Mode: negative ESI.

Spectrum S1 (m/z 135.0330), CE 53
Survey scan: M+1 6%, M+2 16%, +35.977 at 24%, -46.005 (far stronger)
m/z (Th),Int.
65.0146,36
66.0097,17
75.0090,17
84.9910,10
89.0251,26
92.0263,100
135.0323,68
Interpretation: Losses from the precursor: HNCO to 92.0263. No confident formula. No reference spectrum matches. tR 844 s.

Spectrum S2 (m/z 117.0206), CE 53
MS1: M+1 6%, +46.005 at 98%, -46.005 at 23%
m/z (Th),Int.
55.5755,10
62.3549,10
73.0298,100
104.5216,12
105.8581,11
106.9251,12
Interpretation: Composition C5HN4-; not identified further. Another ion of the same compound would help confirm this. tR 841 s.

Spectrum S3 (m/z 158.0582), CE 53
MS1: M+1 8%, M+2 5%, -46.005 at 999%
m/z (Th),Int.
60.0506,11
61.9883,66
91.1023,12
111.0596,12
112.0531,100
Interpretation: Ion formula probably C3H13NO4P-. This scan alone may not settle the call. tR 844 s.

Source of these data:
Source: Mus musculus
Acquired on: Thermo Q Exactive Orbitrap
Treatment: vehicle (saline)
Material: duodenum intestinal content
Time: 4 h after injection
Sample metadata: treatment group: Vehicle; sample source: Intestinal content; chromatography: HILIC; Merck SeQuant ZIC-HILIC (150 x 2.1 mm, 5 µm)
Dataset: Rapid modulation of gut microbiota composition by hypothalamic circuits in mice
